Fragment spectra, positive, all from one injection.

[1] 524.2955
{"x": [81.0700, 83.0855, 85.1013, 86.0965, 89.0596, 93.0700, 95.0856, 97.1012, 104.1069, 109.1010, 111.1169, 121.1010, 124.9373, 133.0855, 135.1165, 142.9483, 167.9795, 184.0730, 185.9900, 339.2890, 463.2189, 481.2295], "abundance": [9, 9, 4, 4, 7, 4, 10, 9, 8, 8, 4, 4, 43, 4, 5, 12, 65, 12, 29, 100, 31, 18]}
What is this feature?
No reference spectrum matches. No confident formula. Small ions: 109.1010 C8H13+, 104.1069 C5H14NO+, 97.1012 C7H13+, 95.0856 C7H11+, 89.0596 C4H9O2+, 83.0855 C6H11+, 81.0700 C6H9+. Observed at 289 s.

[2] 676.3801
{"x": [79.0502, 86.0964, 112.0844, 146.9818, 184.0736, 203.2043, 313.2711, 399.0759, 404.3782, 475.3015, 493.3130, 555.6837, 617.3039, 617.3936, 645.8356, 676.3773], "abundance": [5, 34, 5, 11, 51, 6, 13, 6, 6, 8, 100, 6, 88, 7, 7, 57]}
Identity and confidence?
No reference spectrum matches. No confident formula. Precursor loses C3H9N to 617.3039. Small ions: 86.0964 C5H12N+. Observed at 291 s.

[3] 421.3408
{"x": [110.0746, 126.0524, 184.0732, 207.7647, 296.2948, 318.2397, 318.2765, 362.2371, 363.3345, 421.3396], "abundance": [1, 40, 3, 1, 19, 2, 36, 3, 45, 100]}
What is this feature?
Likely pendecamaine, CCCCCCCCCCCCCCCC(=O)NCCC[N+](C)(C)CC(=O)[O-] or a close isomer (C23H46N2O3, [M+Na]+). Confidence 0.78. Observed at 291 s.
Ranked candidates for C23H46N2O3 [M+Na]+: pendecamaine, CCCCCCCCCCCCCCCC(=O)NCCC[N+](C)(C)CC(=O)[O-] (0.78); none of these (0.22)
Peak assignments: 126.0524 = C4H9NNaO2+; 296.2948 = C19H38NO+; 318.2397 = C18H33NNaO2+; 318.2765 = C19H37NNaO+; 363.3345 = C21H44N2NaO+ loss of C2H2O2; 421.3396 = C23H46N2NaO3+ (precursor)

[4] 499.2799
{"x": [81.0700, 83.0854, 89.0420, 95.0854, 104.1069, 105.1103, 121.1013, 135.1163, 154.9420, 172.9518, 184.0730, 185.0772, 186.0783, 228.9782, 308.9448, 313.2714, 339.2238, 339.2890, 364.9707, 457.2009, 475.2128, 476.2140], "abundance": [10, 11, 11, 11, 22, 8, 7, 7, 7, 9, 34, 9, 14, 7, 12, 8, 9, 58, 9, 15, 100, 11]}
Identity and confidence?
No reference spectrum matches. No confident formula. Small ions: 135.1163 C10H15+, 121.1013 C9H13+, 104.1069 C5H14NO+, 95.0854 C7H11+, 83.0854 C6H11+, 81.0700 C6H9+. Often a marker: 104.1069 (choline); isomers are possible. Observed at 294 s.

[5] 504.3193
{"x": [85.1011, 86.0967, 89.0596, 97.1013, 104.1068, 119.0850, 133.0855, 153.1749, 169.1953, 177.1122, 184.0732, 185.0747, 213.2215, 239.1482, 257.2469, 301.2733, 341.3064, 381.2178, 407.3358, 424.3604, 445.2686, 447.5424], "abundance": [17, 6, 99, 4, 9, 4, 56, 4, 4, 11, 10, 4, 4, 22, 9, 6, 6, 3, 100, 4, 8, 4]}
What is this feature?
Likely C12-alkyl-5-ethoxy-sulfate, CCCCCCCCCCCCOCCOCCOCCOCCOCCOS(=O)(=O)O or a close isomer (C22H46O9S, [M+NH4]+). Class: Organic sulfuric acids and derivatives. Confidence 0.73. Observed at 306 s.
Ranked candidates for C22H46O9S [M+NH4]+: C12-alkyl-5-ethoxy-sulfate, CCCCCCCCCCCCOCCOCCOCCOCCOCCOS(=O)(=O)O (0.73); none of these (0.27)
Peak assignments: 85.1011 = C6H13+; 89.0596 = C4H9O2+; 133.0855 = C6H13O3+; 169.1953 = C12H25+; 177.1122 = C8H17O4+; 239.1482 = C10H23O6+; 257.2469 = C16H33O2+; 301.2733 = C18H37O3+; 341.3064 = C21H41O3+; 407.3358 = C22H47O6+ loss of H3NO3S

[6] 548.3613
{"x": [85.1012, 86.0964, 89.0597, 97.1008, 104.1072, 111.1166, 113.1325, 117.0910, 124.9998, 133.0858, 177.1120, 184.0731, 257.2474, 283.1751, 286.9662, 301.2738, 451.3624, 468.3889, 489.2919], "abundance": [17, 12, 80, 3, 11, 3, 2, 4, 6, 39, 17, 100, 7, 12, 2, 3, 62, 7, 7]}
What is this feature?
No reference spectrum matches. Tentative formulas, best first: C28H54NO7S+, score 0.66. If C28H54NO7S+: peaks explained: 451.3624 C24H51O7+, 283.1751 C12H27O7+, 257.2474 C16H33O2+, 104.1072 C5H14NO+, 86.0964 C5H12N+, 85.1012 C6H13+. Observed at 306 s.

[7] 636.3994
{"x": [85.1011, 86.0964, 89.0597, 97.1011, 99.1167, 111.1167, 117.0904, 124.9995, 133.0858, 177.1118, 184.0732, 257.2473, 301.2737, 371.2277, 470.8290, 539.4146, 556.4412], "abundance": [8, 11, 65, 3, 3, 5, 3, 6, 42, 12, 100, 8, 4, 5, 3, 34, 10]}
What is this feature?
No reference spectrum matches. No confident formula. Precursor loses SO3 to 556.4412. Small ions: 89.0597 C4H9O2+, 86.0964 C5H12N+, 85.1011 C6H13+. Often a marker: 89.0597 (polyethylene glycol unit); isomers are possible. Observed at 309 s.

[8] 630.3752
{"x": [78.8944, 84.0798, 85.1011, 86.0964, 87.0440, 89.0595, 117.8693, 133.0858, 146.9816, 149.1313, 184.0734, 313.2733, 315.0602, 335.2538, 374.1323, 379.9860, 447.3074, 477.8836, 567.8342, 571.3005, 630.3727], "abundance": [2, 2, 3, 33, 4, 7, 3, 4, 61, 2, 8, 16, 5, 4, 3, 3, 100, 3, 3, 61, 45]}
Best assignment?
Tentatively the lipid PC 22:1;O (C30H58NO9P, [M+Na]+). Confidence 0.63. Observed at 316 s.
Peak assignments: 86.0964 = C5H12N+; 89.0595 = C4H9O2+; 146.9816 = C2H5NaO4P+; 313.2733 = C19H37O3+; 315.0602 = C11H17NaO7P+; 335.2538 = C19H36NaO3+; 447.3074 = C25H44NaO5+; 571.3005 = C27H49NaO9P+ loss of C3H9N; 630.3727 = C30H58NNaO9P+ (precursor)

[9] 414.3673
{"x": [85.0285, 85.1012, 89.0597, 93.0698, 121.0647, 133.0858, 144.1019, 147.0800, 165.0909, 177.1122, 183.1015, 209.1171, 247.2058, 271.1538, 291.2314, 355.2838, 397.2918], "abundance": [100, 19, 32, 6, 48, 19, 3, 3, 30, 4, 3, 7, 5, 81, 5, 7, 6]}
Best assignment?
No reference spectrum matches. No confident formula. Small ions: 93.0698 C7H9+, 89.0597 C4H9O2+, 85.1012 C6H13+, 85.0285 C4H5O2+. Often a marker: 89.0597 (polyethylene glycol unit); isomers are possible. Observed at 334 s.

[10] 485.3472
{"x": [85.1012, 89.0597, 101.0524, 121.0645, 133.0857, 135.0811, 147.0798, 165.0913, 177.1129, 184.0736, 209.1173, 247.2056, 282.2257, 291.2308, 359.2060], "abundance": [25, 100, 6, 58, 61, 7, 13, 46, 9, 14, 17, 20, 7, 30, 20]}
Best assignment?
[M+H]+ of C27H48O7; a weak lead is CCCCCCCCCc1ccc(OCCOCCOCCOCCOCCOCCO)cc1 or something close to it. Class: Benzene and substituted derivatives. Confidence 0.51. Observed at 335 s.
Ranked candidates for C27H48O7 [M+H]+: CCCCCCCCCc1ccc(OCCOCCOCCOCCOCCOCCO)cc1 (0.12); CCCCCCC(C)(C)c1ccc(OCCOCCOCCOCCOCCOCCO)cc1 (0.12); none of these (0.76)
Peak assignments: 85.1012 = C6H13+; 121.0645 = C8H9O+; 135.0811 = C9H11O+; 147.0798 = C10H11O+; 165.0913 = C10H13O2+; 209.1173 = C12H17O3+; 247.2056 = C17H27O+; 291.2308 = C19H31O2+; 359.2060 = C18H31O7+

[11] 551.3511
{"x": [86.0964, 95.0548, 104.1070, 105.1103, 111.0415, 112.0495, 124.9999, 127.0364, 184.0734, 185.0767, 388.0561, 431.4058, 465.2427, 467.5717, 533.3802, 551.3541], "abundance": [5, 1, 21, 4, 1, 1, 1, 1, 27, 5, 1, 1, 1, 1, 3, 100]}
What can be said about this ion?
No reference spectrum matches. No confident formula. Small ions: 104.1070 C5H14NO+, 86.0964 C5H12N+. Often a marker: 104.1070 (choline); isomers are possible. Observed at 338 s.

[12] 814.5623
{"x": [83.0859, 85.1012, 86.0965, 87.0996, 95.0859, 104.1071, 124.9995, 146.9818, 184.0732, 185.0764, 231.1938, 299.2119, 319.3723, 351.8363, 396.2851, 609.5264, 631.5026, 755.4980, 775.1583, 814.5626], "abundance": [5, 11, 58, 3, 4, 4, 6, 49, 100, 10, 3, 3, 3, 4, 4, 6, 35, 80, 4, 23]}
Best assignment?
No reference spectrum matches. No confident formula. Small ions: 86.0965 C5H12N+, 85.1012 C6H13+. Observed at 387 s.

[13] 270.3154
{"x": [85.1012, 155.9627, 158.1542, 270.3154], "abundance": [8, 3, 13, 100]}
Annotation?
Composition C18H40N+; not identified further. Observed at 413 s.

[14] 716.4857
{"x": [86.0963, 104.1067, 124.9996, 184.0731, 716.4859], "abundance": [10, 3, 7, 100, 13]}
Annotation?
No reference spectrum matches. Tentative formulas, best first: C38H71NO9P+, score 0.71. If right, neutral C38H70NO9P, [M+H]+. If C38H71NO9P+: main product ions: 124.9996 C2H6O4P+, 86.0963 C5H12N+. Observed at 419 s.

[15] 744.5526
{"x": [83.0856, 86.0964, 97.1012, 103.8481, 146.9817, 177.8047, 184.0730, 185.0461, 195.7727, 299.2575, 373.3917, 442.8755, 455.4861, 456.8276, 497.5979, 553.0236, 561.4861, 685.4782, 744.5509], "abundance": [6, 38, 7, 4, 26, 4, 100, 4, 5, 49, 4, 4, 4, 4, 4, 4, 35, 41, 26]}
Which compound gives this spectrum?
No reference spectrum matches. No confident formula. Precursor loses C3H9N to 685.4782. Small ions: 97.1012 C7H13+, 86.0964 C5H12N+, 83.0856 C6H11+. Observed at 433 s.

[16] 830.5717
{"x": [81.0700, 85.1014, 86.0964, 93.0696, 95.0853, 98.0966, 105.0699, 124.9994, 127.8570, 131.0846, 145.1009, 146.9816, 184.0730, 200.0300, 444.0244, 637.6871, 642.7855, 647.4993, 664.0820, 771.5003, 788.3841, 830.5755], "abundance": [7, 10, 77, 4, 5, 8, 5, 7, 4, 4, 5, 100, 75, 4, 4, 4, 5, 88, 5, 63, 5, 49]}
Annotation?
C46H82NNaO8P+; most likely C46H82NO8P as [M+Na]+. No structure assigned. Confidence 0.88. Observed at 457 s.
Peak assignments: 81.0700 = C6H9+; 85.1014 = C6H13+; 86.0964 = C5H12N+; 93.0696 = C7H9+; 95.0853 = C7H11+; 98.0966 = C6H12N+; 105.0699 = C8H9+; 131.0846 = C10H11+; 145.1009 = C11H13+; 146.9816 = C2H5NaO4P+; 830.5755 = C46H82NNaO8P+ (precursor)

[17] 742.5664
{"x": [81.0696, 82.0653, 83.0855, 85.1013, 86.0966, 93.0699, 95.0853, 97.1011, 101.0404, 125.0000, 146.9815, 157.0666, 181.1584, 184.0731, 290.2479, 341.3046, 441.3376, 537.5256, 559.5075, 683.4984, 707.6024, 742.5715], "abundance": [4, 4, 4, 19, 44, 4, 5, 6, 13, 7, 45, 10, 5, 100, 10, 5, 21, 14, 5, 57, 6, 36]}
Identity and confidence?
Ion formula probably C40H82NNaO7P+. Class: Glycerophospholipids. Confidence 0.76. Observed at 470 s.
Peak assignments: 81.0696 = C6H9+; 85.1013 = C6H13+; 86.0966 = C5H12N+; 95.0853 = C7H11+; 97.1011 = C7H13+; 146.9815 = C2H5NaO4P+; 181.1584 = C12H21O+; 290.2479 = C19H32NO+; 341.3046 = C21H41O3+; 537.5256 = C35H69O3+; 683.4984 = C37H73NaO7P+ loss of C3H9N; 742.5715 = C40H82NNaO7P+ (precursor)

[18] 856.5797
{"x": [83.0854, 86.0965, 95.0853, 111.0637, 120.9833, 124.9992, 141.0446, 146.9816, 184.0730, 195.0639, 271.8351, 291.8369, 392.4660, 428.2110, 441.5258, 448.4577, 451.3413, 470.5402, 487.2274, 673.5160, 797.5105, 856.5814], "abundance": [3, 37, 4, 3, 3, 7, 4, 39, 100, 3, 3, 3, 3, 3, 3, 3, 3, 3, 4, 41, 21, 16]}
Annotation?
Tentatively the lipid PC 42:9 (C50H82NO8P, [M+H]+). This scan alone may not settle the call. Confidence 0.54. Observed at 472 s.
Peak assignments: 86.0965 = C5H12N+; 95.0853 = C7H11+; 124.9992 = C2H6O4P+; 797.5105 = C47H74O8P+ loss of C3H9N; 856.5814 = C50H83NO8P+ (precursor)

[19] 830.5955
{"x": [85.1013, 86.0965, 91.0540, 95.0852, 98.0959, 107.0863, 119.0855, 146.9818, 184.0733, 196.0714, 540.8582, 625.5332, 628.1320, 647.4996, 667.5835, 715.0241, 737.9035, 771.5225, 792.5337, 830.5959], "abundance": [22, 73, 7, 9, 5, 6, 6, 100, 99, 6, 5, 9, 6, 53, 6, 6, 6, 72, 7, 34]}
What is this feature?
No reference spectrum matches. No confident formula. Precursor loses C3H9N to 771.5225. Small ions: 119.0855 C9H11+, 107.0863 C8H11+, 98.0959 C6H12N+, 95.0852 C7H11+, 91.0540 C7H7+, 86.0965 C5H12N+, 85.1013 C6H13+. Observed at 490 s.

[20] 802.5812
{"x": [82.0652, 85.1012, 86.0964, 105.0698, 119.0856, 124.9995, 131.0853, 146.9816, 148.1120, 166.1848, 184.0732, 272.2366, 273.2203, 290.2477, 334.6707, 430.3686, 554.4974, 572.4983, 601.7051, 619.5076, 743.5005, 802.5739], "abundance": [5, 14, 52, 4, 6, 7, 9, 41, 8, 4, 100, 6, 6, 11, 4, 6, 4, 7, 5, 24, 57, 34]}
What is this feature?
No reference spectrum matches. No confident formula. Small ions: 148.1120 C10H14N+, 131.0853 C10H11+, 119.0856 C9H11+, 86.0964 C5H12N+, 85.1012 C6H13+. Observed at 518 s.

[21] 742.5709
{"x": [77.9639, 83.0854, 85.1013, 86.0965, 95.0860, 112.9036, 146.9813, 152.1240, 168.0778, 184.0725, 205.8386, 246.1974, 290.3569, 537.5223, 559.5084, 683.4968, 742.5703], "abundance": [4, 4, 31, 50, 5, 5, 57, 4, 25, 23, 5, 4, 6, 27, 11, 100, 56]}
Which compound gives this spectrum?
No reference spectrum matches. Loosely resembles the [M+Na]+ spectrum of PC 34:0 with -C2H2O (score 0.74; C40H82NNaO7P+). Tentative formulas, best first: C40H82NNaO7P+, score 0.58. If right, neutral C40H82NO7P, [M+Na]+. If C40H82NNaO7P+: assigned ions: 683.4968 C37H73NaO7P+, 537.5223 C35H69O3+, 146.9813 C2H5NaO4P+, 95.0860 C7H11+, 86.0965 C5H12N+, 85.1013 C6H13+, 83.0854 C6H11+. Precursor loses C3H9N to 683.4968. Observed at 554 s.

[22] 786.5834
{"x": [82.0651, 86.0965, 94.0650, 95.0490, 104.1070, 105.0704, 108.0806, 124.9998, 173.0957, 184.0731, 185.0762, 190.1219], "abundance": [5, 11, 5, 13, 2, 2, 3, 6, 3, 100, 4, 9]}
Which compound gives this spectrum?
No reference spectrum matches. No confident formula. Small ions: 86.0965 C5H12N+, 82.0651 C5H8N+. Observed at 557 s.

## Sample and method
Organism: Tunicata
MS platform: 6545 Q-TOF LC/MS
Preparation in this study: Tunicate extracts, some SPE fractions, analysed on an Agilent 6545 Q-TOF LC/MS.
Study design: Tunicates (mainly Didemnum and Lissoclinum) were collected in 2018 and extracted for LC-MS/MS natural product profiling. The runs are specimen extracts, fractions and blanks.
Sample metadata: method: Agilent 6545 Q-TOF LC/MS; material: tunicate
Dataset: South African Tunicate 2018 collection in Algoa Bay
